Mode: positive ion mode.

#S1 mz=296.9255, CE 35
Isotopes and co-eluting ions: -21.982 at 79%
TALL (>50%): 278.916 [C5H5NaO6PS2+ loss of H2O] | MEDIUM (15-50%): 296.927 [C5H7NaO7PS2+ precursor] | SHORT (<15%): 137.128,128.954,114.843,90.903,79.897
-> Ion formula probably C5H7NaO7PS2+. Estimated probability 0.68. RT 18.3 min.

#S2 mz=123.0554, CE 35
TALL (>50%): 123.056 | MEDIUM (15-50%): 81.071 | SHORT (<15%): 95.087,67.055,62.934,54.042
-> Composition C6H7N2O+; not identified further. A better scan would help confirm this. The spectrum may be mixed. RT 18.3 min.

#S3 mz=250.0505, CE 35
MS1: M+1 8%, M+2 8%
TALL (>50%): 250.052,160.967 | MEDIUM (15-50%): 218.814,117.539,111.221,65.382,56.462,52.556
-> Composition C7H17KNO4S+; not identified further. This ion alone may not settle the call. Much of the strong signal is not assigned to this ion. RT 18.4 min.

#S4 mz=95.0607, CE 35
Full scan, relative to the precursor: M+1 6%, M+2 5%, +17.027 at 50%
TALL (>50%): 95.061 [C5H7N2+ precursor] | SHORT (<15%): 68.050 [C4H6N+ loss of HCN],67.055,55.055 [C4H7+ loss of CN2],54.035 [C3H4N+ loss of C2H3N]
-> Likely formula C5H6N2 ([M+H]+, ion C5H7N2+). Estimated probability 0.75. RT 18.5 min.
Chance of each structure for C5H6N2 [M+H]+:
  2-methylpyrazine, Cc1cnccn1: 18%
  1-Vinylimidazole, C=Cn1ccnc1: 7%
  other: 75%

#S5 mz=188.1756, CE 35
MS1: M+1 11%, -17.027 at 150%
TALL (>50%): 100.076 [C5H10NO+ loss of C4H12N2],72.081 [C4H10N+] | MEDIUM (15-50%): 171.149 [C9H19N2O+ loss of NH3] | SHORT (<15%): 188.176 [C9H22N3O+ precursor],117.103 [C5H13N2O+ loss of C4H9N],99.133
-> Likely N1-Acetylspermidine, CC(=O)NCCCNCCCCN or a close isomer (C9H21N3O, [M+H]+). Estimated probability 0.71. RT 18.5 min.
Chance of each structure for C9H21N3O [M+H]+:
  N1-Acetylspermidine, CC(=O)NCCCNCCCCN: 44%
  other: 56%

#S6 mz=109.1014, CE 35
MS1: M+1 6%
TALL (>50%): 109.101 [C8H13+ precursor],67.055 [C5H7+ loss of C3H6] | MEDIUM (15-50%): 81.071 [C6H9+ loss of C2H4] | SHORT (<15%): 67.052,64.066
-> Ion formula probably C8H13+. Estimated probability 0.70. RT 18.6 min.

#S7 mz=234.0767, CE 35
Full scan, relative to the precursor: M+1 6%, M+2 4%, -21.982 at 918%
TALL (>50%): 144.993 [C3H6NaO3S+ loss of C4H11NO] | MEDIUM (15-50%): 234.077 [C7H17NNaO4S+ precursor],186.019,112.074 [C4H11NNaO+] | SHORT (<15%): 163.004
-> Tentatively C[N+](C)(CCO)CCCS(=O)(=O)[O-] (C7H17NO4S, [M+Na]+). Estimated probability 0.53. RT 18.6 min.
Chance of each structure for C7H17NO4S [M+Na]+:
  C[N+](C)(CCO)CCCS(=O)(=O)[O-]: 53%
  other: 47%

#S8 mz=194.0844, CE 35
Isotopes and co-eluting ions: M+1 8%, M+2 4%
TALL (>50%): 194.085 [C7H16NO3S+ precursor],72.081 [C4H10N+] | MEDIUM (15-50%): 123.011 [C3H7O3S+ loss of C4H9N] | SHORT (<15%): 164.038 [C5H10NO3S+ loss of C2H6],148.112,147.080,141.022,135.044,100.861,71.074,70.066
-> Ion formula probably C7H16NO3S+. Estimated probability 0.77. RT 18.7 min.

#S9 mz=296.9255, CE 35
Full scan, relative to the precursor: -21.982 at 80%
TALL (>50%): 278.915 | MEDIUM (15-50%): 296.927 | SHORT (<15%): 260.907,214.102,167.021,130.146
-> Likely inorganic or metal-containing ion. Estimated probability 0.65. RT 18.7 min.

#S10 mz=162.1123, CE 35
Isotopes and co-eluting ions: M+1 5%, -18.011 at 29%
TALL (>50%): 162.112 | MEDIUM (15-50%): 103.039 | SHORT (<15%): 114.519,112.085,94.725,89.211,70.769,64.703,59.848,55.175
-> Composition C7H16NO3+; not identified further. A better scan would help confirm this. RT 18.7 min.

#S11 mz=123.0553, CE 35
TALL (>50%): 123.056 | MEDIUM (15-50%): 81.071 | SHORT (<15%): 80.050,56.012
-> Ion formula probably C6H7N2O+. The spectrum may be mixed. RT 18.7 min.

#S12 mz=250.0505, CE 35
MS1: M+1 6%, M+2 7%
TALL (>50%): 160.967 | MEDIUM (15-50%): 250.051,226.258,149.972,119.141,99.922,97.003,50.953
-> Composition C7H17KNO4S+; not identified further. This ion alone may not settle the call. Much of the strong signal is not assigned to this ion. RT 18.8 min.

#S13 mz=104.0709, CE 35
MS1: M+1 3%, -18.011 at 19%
TALL (>50%): 104.071 [C4H10NO2+ precursor],86.061 [C4H8NO+ loss of H2O],58.066 [C3H8N+ loss of CH2O2] | MEDIUM (15-50%): 62.930
-> Ion formula probably C4H10NO2+. Estimated probability 0.80. RT 18.8 min.
Chance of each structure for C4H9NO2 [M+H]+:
  1-[hydroxy(methyl)amino]propan-2-one, CC(=O)CN(C)O: 12%
  other: 88%

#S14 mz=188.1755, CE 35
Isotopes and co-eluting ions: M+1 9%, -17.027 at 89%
TALL (>50%): 100.076 [C5H10NO+ loss of C4H12N2],72.081 [C4H10N+] | MEDIUM (15-50%): 171.149 [C9H19N2O+ loss of NH3] | SHORT (<15%): 188.176 [C9H22N3O+ precursor],117.103 [C5H13N2O+ loss of C4H9N]
-> Likely N1-Acetylspermidine, CC(=O)NCCCNCCCCN or a close isomer (C9H21N3O, [M+H]+). Likely class: Carboximidic acids and derivatives. Estimated probability 0.71. RT 18.9 min.
Chance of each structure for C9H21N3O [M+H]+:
  N1-Acetylspermidine, CC(=O)NCCCNCCCCN: 44%
  other: 56%

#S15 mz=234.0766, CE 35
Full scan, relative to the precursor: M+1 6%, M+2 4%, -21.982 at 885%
TALL (>50%): 144.993 [C3H6NaO3S+ loss of C4H11NO] | MEDIUM (15-50%): 234.077 [C7H17NNaO4S+ precursor],186.020,112.074 [C4H11NNaO+] | SHORT (<15%): 163.004
-> Tentatively C[N+](C)(CCO)CCCS(=O)(=O)[O-] (C7H17NO4S, [M+Na]+). Estimated probability 0.53. RT 19.0 min.
Chance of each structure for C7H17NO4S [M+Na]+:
  C[N+](C)(CCO)CCCS(=O)(=O)[O-]: 53%
  other: 47%

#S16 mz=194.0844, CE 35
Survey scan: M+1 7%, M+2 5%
TALL (>50%): 194.085 [C7H16NO3S+ precursor],72.081 [C4H10N+] | MEDIUM (15-50%): 123.011 [C3H7O3S+ loss of C4H9N] | SHORT (<15%): 164.038 [C5H10NO3S+ loss of C2H6],147.081,135.044,71.073
-> Ion formula probably C7H16NO3S+. Estimated probability 0.77. RT 19.1 min.

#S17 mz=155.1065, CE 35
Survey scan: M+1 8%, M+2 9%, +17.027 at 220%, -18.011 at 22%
TALL (>50%): 67.055 [C5H7+ loss of C4H8O2] | MEDIUM (15-50%): 109.102 [C8H13+ loss of CH2O2],81.071 [C6H9+ loss of C3H6O2] | SHORT (<15%): 105.111,97.924,96.995,83.086 [C6H11+ loss of C3H4O2],60.004
-> Likely formula C9H14O2 ([M+H]+, ion C9H15O2+). Estimated probability 0.88. RT 19.1 min.

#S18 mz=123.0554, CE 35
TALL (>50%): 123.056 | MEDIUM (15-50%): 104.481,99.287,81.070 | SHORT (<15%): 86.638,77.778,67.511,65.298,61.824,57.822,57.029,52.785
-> Composition C6H7N2O+; not identified further. A better scan would help confirm this. Much of the strong signal is not assigned to this ion. The spectrum may be mixed. RT 19.1 min.

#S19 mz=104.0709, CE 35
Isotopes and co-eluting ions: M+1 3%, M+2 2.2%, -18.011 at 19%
TALL (>50%): 104.071 [C4H10NO2+ precursor],86.061 [C4H8NO+ loss of H2O],58.066 [C3H8N+ loss of CH2O2] | MEDIUM (15-50%): 62.930
-> Ion formula probably C4H10NO2+. Estimated probability 0.81. RT 19.2 min.
Chance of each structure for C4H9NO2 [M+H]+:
  1-amino-1-hydroxybutan-2-one, CCC(=O)C(N)O: 12%
  1-[hydroxy(methyl)amino]propan-2-one, CC(=O)CN(C)O: 8%
  other: 80%

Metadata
Organism or sample type: Mus musculus
Acquired on: Thermo Q Exactive Orbitrap
Preparation in this study: Tissue homogenized in cold 80% methanol, dried, reconstituted in 50% acetonitrile; HILIC (ZIC-pHILIC) on Vanquish UHPLC with Q Exactive, polarity switching, 13C-glucose tracing.
Genotype: wild type
Method: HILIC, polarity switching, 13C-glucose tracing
Material: placenta
Sample: chromatography: HILIC; SeQuant ZIC-HILIC (150 x 2.1mm,5um)
Title: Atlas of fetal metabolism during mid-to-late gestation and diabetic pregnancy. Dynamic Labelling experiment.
